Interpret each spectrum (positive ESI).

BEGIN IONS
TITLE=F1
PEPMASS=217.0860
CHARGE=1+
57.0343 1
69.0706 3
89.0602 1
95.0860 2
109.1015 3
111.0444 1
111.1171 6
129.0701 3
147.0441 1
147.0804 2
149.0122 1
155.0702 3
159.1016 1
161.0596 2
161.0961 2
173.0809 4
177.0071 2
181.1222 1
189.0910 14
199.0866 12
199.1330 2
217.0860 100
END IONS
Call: The ion is C13H13O3+. Another ion of the same compound would help confirm this. Observed at 28.5 min.

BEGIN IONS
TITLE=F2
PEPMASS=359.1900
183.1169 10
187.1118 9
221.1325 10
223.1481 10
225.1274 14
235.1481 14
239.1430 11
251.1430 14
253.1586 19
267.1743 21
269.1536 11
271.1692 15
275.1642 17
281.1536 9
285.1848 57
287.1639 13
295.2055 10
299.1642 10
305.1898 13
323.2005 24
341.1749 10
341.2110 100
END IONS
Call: No confident formula. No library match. Observed at 28.2 min.

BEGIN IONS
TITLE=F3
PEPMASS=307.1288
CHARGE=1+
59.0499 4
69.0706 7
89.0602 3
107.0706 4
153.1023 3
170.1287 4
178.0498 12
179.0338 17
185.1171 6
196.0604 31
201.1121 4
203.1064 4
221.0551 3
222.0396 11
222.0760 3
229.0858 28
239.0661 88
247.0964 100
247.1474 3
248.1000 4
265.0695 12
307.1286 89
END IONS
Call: Mass differences fit C5H8 to 239.0661. Tentative formulas, best first: C15H19N2O5+, score 0.62. If right, neutral C15H18N2O5, [M+H]+. Assuming C15H19N2O5+: main product ions: 247.0964 C14H15O4+, 239.0661 C10H11N2O5+, 229.0858 C14H13O3+, 222.0396 C10H8NO5+, 203.1064 C13H15O2+, 196.0604 C9H10NO4+, 179.0338 C9H7O4+, 178.0498 C9H8NO3+, 107.0706 C4H11O3+, 69.0706 C5H9+. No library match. Observed at 28.0 min.

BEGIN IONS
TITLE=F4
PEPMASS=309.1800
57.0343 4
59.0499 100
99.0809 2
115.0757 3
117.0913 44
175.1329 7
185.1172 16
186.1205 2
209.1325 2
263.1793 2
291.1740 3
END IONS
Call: Small ions: 117.0913 C6H13O2+, 59.0499 C3H7O+. Tentative formulas, best first: C16H25N2O4+, score 0.21. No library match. Observed at 28.4 min.

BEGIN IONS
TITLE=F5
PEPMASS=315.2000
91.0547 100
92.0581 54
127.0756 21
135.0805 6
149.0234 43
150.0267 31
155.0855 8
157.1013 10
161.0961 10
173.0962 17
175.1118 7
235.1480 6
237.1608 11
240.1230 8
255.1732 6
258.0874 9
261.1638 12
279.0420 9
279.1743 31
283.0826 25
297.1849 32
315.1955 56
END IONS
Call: Small ions: 91.0547 C7H7+. No confident formula. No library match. Observed at 28.1 min.

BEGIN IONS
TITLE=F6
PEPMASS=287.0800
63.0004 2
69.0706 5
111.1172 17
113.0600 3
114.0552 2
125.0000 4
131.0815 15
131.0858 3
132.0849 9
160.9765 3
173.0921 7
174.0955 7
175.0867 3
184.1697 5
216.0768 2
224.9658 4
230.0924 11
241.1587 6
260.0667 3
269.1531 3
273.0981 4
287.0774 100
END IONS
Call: Small ions: 173.0921 C7H13N2O3+, 131.0858 C10H11+, 131.0815 C5H11N2O2+, 114.0552 C5H8NO2+, 113.0600 C6H9O2+, 111.1172 C8H15+, 69.0706 C5H9+. No confident formula. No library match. Observed at 28.6 min.

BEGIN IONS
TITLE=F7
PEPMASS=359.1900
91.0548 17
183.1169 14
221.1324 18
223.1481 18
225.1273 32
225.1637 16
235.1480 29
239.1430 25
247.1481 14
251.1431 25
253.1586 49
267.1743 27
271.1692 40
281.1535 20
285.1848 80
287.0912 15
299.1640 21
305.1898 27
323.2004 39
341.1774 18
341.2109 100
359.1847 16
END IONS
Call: Small ions: 91.0548 C7H7+. No confident formula. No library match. Observed at 28.5 min.

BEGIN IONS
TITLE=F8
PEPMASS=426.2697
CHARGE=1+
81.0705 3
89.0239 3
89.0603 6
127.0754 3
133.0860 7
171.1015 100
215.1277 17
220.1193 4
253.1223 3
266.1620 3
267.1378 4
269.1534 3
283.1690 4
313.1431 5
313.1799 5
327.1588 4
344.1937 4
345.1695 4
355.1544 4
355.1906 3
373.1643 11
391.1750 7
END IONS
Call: Tentative composition C19H40NO9+. The call may need more than this one scan. (p = 0.60). Observed at 28.3 min.
Fragment ions: 89.0603: C4H9O2+; 133.0860: C6H13O3+; 171.1015: C9H15O3+; 215.1277: C11H19O4+; 220.1193: C9H18NO5+; 344.1937: C13H30NO9+ (C6H10 lost)

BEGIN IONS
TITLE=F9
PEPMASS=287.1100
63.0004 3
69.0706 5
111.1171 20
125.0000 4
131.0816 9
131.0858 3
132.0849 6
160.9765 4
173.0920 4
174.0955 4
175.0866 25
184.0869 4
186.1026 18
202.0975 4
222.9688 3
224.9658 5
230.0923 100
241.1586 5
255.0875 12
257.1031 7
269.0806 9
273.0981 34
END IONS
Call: Small ions: 131.0816 C5H11N2O2+, 69.0706 C5H9+. No confident formula. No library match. Observed at 28.1 min.

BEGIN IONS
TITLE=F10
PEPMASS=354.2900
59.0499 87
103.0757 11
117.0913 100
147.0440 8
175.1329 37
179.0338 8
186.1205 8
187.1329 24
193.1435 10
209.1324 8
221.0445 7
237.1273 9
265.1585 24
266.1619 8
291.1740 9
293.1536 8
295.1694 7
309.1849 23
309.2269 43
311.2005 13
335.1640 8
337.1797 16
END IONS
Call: Small ions: 117.0913 C6H13O2+, 103.0757 C5H11O2+, 59.0499 C3H7O+. No confident formula. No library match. Observed at 28.4 min.

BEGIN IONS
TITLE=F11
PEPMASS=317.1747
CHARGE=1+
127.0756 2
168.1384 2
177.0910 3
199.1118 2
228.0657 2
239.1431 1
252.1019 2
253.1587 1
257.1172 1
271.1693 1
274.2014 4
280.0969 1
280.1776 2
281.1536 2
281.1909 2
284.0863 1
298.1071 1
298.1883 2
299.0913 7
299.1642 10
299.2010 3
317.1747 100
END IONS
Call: The ion is C19H25O4+. Observed at 28.1 min.

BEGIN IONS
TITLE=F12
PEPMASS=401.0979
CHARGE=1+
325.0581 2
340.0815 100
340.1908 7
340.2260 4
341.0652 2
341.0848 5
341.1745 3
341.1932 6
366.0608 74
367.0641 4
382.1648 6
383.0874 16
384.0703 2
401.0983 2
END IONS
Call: Mass differences fit H2O to 383.0874, H2O + NH3 to 366.0608. Tentative formulas, best first: C19H17N2O8+, score 0.90. If right, neutral C19H16N2O8, [M+H]+. Assuming C19H17N2O8+: fragment formulas: 383.0874 C19H15N2O7+, 366.0608 C19H12NO7+, 340.0815 C18H14NO6+. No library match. Observed at 28.8 min.

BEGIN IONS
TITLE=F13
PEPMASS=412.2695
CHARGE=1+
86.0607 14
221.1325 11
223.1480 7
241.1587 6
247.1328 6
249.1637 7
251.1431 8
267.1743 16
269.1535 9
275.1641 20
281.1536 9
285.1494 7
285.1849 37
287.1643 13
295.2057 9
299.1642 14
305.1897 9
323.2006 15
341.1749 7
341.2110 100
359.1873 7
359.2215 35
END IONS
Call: Ion C22H38NO6+, likely [M+NH4]+ of C22H34O6; structure open. (p = 0.75). Observed at 28.1 min.
Fragment ions: 221.1325: C17H17+; 223.1480: C17H19+; 249.1637: C19H21+; 267.1743: C19H23O+; 281.1536: C19H21O2+; 285.1849: C19H25O2+; 295.2057: C21H27O+; 299.1642: C19H23O3+; 323.2006: C22H27O2+ (H11NO4 lost); 341.2110: C22H29O3+ (H9NO3 lost); 359.2215: C22H31O4+ (2 H2O + NH3 lost)

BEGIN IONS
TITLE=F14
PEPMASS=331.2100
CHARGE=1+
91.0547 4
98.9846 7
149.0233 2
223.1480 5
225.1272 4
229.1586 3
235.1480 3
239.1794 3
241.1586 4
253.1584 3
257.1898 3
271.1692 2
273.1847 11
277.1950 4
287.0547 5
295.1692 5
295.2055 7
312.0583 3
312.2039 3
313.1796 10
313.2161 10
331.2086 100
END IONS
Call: Small ions: 91.0547 C7H7+. No confident formula. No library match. Observed at 28.6 min.

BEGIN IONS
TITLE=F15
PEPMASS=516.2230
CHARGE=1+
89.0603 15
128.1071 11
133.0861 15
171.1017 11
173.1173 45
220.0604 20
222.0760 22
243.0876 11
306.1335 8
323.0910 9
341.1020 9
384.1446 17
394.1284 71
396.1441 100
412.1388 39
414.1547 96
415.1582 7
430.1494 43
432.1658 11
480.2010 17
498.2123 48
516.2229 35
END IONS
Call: Ion C27H34NO9+, likely [M+H]+ of C27H33NO9; structure open. (p = 0.85). Observed at 28.5 min.
Fragment ions: 89.0603: C4H9O2+; 128.1071: C7H14NO+; 133.0861: C6H13O3+; 171.1017: C9H15O3+; 173.1173: C9H17O3+; 220.0604: C11H10NO4+; 222.0760: C11H12NO4+; 243.0876: C11H15O6+; 306.1335: C16H20NO5+; 323.0910: C19H15O5+; 341.1020: C19H17O6+; 384.1446: C21H22NO6+; 394.1284: C19H22O9+•; 396.1441: C22H22NO6+; 412.1388: C22H22NO7+; 414.1547: C22H24NO7+; 430.1494: C22H24NO8+ (C5H10O lost); 432.1658: C22H26NO8+ (C5H8O lost); 480.2010: C27H30NO7+ (2 H2O lost); 498.2123: C27H32NO8+ (H2O lost); 516.2229: C27H34NO9+ precursor

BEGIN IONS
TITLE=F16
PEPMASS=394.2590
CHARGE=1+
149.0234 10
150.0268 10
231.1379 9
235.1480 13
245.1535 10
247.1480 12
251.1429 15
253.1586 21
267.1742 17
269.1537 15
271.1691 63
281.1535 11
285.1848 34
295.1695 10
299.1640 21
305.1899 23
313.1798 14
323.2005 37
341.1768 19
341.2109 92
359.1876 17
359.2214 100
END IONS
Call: Ion C22H36NO5+, likely [M+NH4]+ of C22H32O5; structure open. (p = 0.90). Observed at 28.3 min.
Fragment ions: 149.0234: C8H5O3+; 231.1379: C15H19O2+; 245.1535: C16H21O2+; 247.1480: C19H19+; 267.1742: C19H23O+; 281.1535: C19H21O2+; 285.1848: C19H25O2+; 295.1695: C20H23O2+ (C2H13NO3 lost); 299.1640: C19H23O3+ (C3H13NO2 lost); 305.1899: C22H25O+ (H11NO4 lost); 313.1798: C20H25O3+ (C2H11NO2 lost); 323.2005: C22H27O2+ (H9NO3 lost); 341.2109: C22H29O3+ (2 H2O + NH3 lost); 359.2214: C22H31O4+ (H2O + NH3 lost)

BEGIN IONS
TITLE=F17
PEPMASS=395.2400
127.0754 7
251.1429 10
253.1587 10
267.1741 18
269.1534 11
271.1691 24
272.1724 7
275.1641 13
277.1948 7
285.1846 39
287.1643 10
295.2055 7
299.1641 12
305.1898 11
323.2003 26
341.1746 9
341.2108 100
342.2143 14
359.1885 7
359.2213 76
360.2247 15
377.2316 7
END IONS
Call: Tentative composition C20H36NaO6+. (p = 0.76). Observed at 28.3 min.
Fragment ions: 127.0754: C7H11O2+; 253.1587: C18H21O+; 267.1741: C19H23O+; 271.1691: C18H23O2+; 275.1641: C17H23O3+; 377.2316: C20H34NaO5+ (H2O lost)

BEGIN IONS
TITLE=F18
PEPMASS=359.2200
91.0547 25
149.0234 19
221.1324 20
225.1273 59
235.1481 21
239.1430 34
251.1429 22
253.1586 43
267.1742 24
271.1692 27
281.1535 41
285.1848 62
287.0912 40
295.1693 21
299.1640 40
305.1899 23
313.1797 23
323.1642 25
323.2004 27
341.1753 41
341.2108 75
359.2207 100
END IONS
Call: Tentative composition C20H32NaO4+. (p = 0.69). Observed at 28.8 min.
Fragment ions: 91.0547: C7H7+; 149.0234: C8H5O3+; 221.1324: C17H17+; 235.1481: C18H19+; 239.1430: C17H19O+; 253.1586: C18H21O+; 267.1742: C19H23O+ (CH9NaO3 lost); 271.1692: C18H23O2+ (C2H9NaO2 lost); 299.1640: C17H24NaO3+ (C3H8O lost); 313.1797: C18H26NaO3+ (C2H6O lost); 341.2108: C20H30NaO3+ (H2O lost); 359.2207: C20H32NaO4+ precursor

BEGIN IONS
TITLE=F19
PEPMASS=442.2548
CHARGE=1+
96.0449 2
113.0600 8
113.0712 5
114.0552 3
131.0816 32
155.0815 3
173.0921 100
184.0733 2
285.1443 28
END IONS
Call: Tentative formulas, best first: C21H36N3O7+, score 0.55. If right, neutral C21H35N3O7, [M+H]+. Assuming C21H36N3O7+: fragments: 285.1443 C13H21N2O5+, 173.0921 C7H13N2O3+, 131.0816 C5H11N2O2+, 113.0712 C5H9N2O+, 113.0600 C6H9O2+. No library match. Observed at 28.3 min.

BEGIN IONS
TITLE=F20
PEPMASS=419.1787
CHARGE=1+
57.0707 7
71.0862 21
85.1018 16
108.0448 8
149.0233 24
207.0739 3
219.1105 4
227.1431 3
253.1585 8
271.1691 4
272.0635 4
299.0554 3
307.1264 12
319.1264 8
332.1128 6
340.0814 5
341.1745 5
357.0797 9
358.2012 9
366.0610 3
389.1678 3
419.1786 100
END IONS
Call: Mass differences fit CH2O to 389.1678. Small ions: 108.0448 C6H6NO+, 85.1018 C6H13+, 71.0862 C5H11+, 57.0707 C4H9+. Tentative formulas, best first: C19H28N2NaO7+, score 0.12. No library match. Observed at 27.9 min.

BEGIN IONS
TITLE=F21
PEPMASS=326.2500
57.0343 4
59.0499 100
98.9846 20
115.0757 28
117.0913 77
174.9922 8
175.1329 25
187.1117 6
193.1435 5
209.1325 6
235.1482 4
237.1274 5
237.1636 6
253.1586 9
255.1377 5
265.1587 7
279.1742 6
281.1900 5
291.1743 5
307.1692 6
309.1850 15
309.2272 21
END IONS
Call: Small ions: 117.0913 C6H13O2+, 115.0757 C6H11O2+, 59.0499 C3H7O+. No confident formula. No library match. Observed at 28.9 min.

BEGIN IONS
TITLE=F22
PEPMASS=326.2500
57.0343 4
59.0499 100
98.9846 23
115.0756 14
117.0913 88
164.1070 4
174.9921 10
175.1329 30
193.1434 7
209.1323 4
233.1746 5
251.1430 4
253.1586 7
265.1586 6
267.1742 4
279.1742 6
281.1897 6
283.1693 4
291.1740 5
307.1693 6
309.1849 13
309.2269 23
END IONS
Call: Small ions: 117.0913 C6H13O2+, 115.0756 C6H11O2+, 59.0499 C3H7O+. No confident formula. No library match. Observed at 28.4 min.

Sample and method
Organism: Aspergillus nidulans
Mass spectrometer: Q Exactive
Preparation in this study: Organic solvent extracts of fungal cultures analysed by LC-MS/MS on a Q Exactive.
Sample: genotype: wild type; extract: organic solvent extract; strain: FGSC A4
Project: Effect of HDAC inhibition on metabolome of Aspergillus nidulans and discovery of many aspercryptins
Tags: HDAC inhibition, natural products, Secondary Metabolites, aspercryptin, fellutamide
Accession: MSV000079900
